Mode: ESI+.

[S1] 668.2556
- +++ (30-100%): 233.117 [C14H17O3+],215.107 [C14H15O2+],187.112 [C13H15O+],173.096 [C12H13O+],145.101 [C11H13+]
- ++ (5-30%): 355.139 [C17H23O8+],337.128 [C17H21O7+],205.122 [C13H17O2+],197.096 [C14H13O+],169.101 [C13H13+],159.117 [C12H15+],159.081 [C11H11O+],145.065 [C10H9O+],143.070 [C7H11O3+],133.065 [C9H9O+],125.060 [C7H9O2+],121.065 [C8H9O+],107.049 [C7H7O+],105.070 [C8H9+],97.065 [C6H9O+]
- + (0-5%): 499.182,319.118,179.086,161.097,158.073,155.085,143.085,131.086,99.044,93.070 [C7H9+],79.055
-> C31H42NO15+; most likely C31H38O15 as [M+NH4]+. No structure assigned. Estimated probability 0.72. Retention time: 3.4 min.

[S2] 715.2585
- +++ (30-100%): 715.258 [C35H40N4NaO11+ (precursor)],429.163
- ++ (5-30%): 559.191,527.167,179.056
- + (0-5%): 683.229,542.192,500.180 [C26H27N3NaO6+],369.141,362.089 [C21H13N3NaO2+],361.081,309.084,300.084,299.075,274.104,273.096,272.090 [C13H15NNaO4+],172.073 [C9H11NNaO+],110.910
-> Tentative composition C35H40N4NaO11+. Estimated probability 0.50. Retention time: 3.4 min.

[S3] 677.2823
- +++ (30-100%): 319.129 [C16H19N2O5+],301.118 [C16H17N2O4+],259.108 [C14H15N2O3+]
- ++ (5-30%): 337.140 [C16H21N2O6+],273.124 [C15H17N2O3+],204.066 [C11H10NO3+]
- + (0-5%): 659.272,309.123 [C18H17N2O3+],283.108 [C16H15N2O3+],256.096,255.113 [C15H15N2O2+],228.102,172.039,150.092,108.081
-> Tentative composition C35H41N4O10+. This scan alone may not settle the call. Estimated probability 0.85. Retention time: 3.4 min.

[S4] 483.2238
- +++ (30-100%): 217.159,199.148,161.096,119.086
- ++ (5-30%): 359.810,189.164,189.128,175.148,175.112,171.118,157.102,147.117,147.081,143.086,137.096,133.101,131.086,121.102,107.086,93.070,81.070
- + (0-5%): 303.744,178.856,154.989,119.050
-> Formula candidates: C24H35O10+, score 0.79. If right, neutral C24H34O10, [M+H]+. If C24H35O10+: main product ions: 217.159 C15H21O+, 199.148 C15H19+, 189.164 C14H21+, 189.128 C13H17O+, 175.148 C13H19+, 175.112 C12H15O+, 171.118 C13H15+, 161.096 C11H13O+, 157.102 C12H13+, 147.117 C11H15+, 147.081 C10H11O+, 143.086 C11H11+, 137.096 C9H13O+, 133.101 C10H13+, 131.086 C10H11+, 121.102 C9H13+, 119.086 C9H11+, 119.050 C8H7O+, 107.086 C8H11+, 93.070 C7H9+, 81.070 C6H9+. Retention time: 3.5 min.

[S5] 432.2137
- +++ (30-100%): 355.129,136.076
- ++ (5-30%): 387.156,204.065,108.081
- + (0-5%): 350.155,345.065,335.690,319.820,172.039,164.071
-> Formula candidates: C22H30N3O6+, score 0.71. If right, neutral C22H29N3O6, [M+H]+. If C22H30N3O6+: peaks explained: 387.156 C20H23N2O6+, 355.129 C19H19N2O5+, 204.065 C11H10NO3+, 136.076 C8H10NO+, 108.081 C7H10N+. Retention time: 3.4 min.

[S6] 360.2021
- +++ (30-100%): 221.154 [C14H21O2+],203.144 [C14H19O+],161.133 [C12H17+],121.101 [C9H13+],107.085 [C8H11+],95.086 [C7H11+],93.070 [C7H9+],85.065 [C5H9O+]
- ++ (5-30%): 205.069,185.133 [C14H17+],184.091,179.145,175.149 [C13H19+],159.117 [C12H15+],139.075 [C8H11O2+],122.114,119.085 [C9H11+],105.070 [C8H9+],91.054 [C7H7+],81.070 [C6H9+],79.054 [C6H7+]
-> C17H30NO7+; most likely C17H26O7 as [M+NH4]+. No structure assigned. Another ion of the same compound would help confirm this. Estimated probability 0.81. Retention time: 3.5 min.

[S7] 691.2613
- +++ (30-100%): 387.156 [C20H23N2O6+],305.113 [C15H17N2O5+],287.102 [C15H15N2O4+],136.076 [C8H10NO+]
- ++ (5-30%): 623.214 [C34H31N4O8+],381.108 [C20H17N2O6+],369.146 [C20H21N2O5+],355.129 [C19H19N2O5+],337.118 [C19H17N2O4+],327.134 [C18H19N2O4+],269.093 [C15H13N2O3+],259.108 [C14H15N2O3+],241.096 [C14H13N2O2+],164.071 [C9H10NO2+],154.050 [C7H8NO3+]
- + (0-5%): 641.223,622.790,581.064,534.779,534.227,406.119,339.098,324.664,299.138 [C17H19N2O3+],295.107 [C17H15N2O3+],276.201,271.108,269.126,267.113,213.103,198.091,160.039,136.040,116.926,108.081 [C7H10N+]
-> Tentative composition C35H39N4O11+. Estimated probability 0.68. Retention time: 3.5 min.

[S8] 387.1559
- +++ (30-100%): 204.066 [C11H10NO3+],136.076 [C8H10NO+]
- ++ (5-30%): 355.129 [C19H19N2O5+],172.039 [C10H6NO2+],108.081 [C7H10N+]
- + (0-5%): 164.071,93.057
-> Tentative composition C20H23N2O6+. Another ion of the same compound would help confirm this. Estimated probability 0.82. Retention time: 3.4 min.

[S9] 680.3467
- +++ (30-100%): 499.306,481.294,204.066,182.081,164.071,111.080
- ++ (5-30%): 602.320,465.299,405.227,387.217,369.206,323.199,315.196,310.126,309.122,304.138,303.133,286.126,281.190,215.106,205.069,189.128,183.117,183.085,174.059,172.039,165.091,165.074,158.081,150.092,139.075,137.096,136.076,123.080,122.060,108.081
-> Formula candidates: C35H54NO10S+, score 0.10. By mass alone: 158.081 C7H12NO3+, 150.092 C9H12NO+, 136.076 C8H10NO+, 123.080 C8H11O+, 122.060 C7H8NO+, 111.080 C7H11O+, 108.081 C7H10N+. Retention time: 3.4 min.

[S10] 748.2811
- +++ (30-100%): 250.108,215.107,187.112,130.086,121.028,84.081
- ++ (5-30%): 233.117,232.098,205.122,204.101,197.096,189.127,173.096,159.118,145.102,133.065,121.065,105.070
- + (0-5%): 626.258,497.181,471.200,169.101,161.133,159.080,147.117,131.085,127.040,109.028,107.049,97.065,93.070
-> Formula candidates: C36H46NO16+, score 0.52. If C36H46NO16+: fragment formulas: 250.108 C13H16NO4+, 233.117 C14H17O3+, 232.098 C13H14NO3+, 215.107 C14H15O2+, 205.122 C13H17O2+, 204.101 C12H14NO2+, 197.096 C14H13O+, 189.127 C13H17O+, 187.112 C13H15O+, 173.096 C12H13O+, 159.118 C12H15+, 145.102 C11H13+, 133.065 C9H9O+, 121.065 C8H9O+, 121.028 C7H5O2+, 105.070 C8H9+. Retention time: 3.5 min.

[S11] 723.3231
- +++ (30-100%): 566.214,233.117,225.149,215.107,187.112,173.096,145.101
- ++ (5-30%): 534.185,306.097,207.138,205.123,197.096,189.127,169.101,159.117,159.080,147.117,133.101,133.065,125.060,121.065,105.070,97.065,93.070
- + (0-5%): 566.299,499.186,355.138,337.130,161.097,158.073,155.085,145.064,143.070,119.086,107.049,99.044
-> By mass alone: 169.101 C13H13+, 159.117 C12H15+, 147.117 C11H15+, 145.101 C11H13+, 133.101 C10H13+, 125.060 C7H9O2+, 121.065 C8H9O+, 105.070 C8H9+, 97.065 C6H9O+, 93.070 C7H9+. Retention time: 3.6 min.

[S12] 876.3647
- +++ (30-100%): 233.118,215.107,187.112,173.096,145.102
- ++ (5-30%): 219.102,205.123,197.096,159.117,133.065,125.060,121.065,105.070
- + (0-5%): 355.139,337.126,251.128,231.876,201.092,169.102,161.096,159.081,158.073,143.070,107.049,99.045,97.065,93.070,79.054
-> By mass alone: 159.117 C12H15+, 145.102 C11H13+, 125.060 C7H9O2+, 121.065 C8H9O+, 105.070 C8H9+. Retention time: 3.5 min.

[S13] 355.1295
- +++ (30-100%): 204.065 [C11H10NO3+],136.076 [C8H10NO+]
- ++ (5-30%): 172.039 [C10H6NO2+],108.081 [C7H10N+]
- + (0-5%): 282.980,276.790,217.789,101.954,97.102
-> Tentative composition C19H19N2O5+. Possibly formed in the source. Estimated probability 0.84. Retention time: 3.4 min.

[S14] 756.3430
- +++ (30-100%): 233.117 [C14H17O3+],215.107 [C14H15O2+],205.123 [C13H17O2+],187.112 [C13H15O+],173.096 [C12H13O+],145.101 [C11H13+]
- ++ (5-30%): 499.181 [C23H31O12+],355.139 [C17H23O8+],337.129 [C17H21O7+],223.133 [C13H19O3+],197.096 [C14H13O+],189.128 [C13H17O+],161.096 [C11H13O+],159.117 [C12H15+],133.065 [C9H9O+],121.065 [C8H9O+],105.070 [C8H9+]
- + (0-5%): 481.297,481.169,319.117,251.128 [C14H19O4+],193.123,175.112,169.101,159.081,149.096,143.086,143.071,133.101 [C10H13+],131.086,125.060,119.086,99.044,97.065
-> Tentative composition C36H54NO16+. Estimated probability 0.57. Retention time: 3.5 min.

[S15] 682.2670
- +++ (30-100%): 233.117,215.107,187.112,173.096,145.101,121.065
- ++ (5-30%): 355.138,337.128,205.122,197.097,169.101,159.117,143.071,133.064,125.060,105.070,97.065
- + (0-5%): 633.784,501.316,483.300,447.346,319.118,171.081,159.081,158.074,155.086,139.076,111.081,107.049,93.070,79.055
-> Formula candidates: C27H44N3O17+, score 0.30; C39H40NO10+, score 0.12. By mass alone: 169.101 C13H13+, 159.117 C12H15+, 145.101 C11H13+, 143.071 C7H11O3+, 125.060 C7H9O2+, 121.065 C8H9O+, 105.070 C8H9+, 97.065 C6H9O+. Retention time: 3.5 min.

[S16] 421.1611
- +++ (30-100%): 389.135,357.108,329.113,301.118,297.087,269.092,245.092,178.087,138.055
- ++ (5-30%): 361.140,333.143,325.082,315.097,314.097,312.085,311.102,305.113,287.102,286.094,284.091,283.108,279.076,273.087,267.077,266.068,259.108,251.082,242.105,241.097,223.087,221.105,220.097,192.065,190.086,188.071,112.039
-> Reads as metal adduct ion. Estimated probability 0.59. Retention time: 3.4 min.

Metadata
Organism: Cucumis melo
Acquired on: q-exactive
Time: 45 days plant
Treatment: untreated seeds (control)
Material: leaf
Dataset: Bacterized plants 2 - control and 3610
Tags: Bacillus, melon
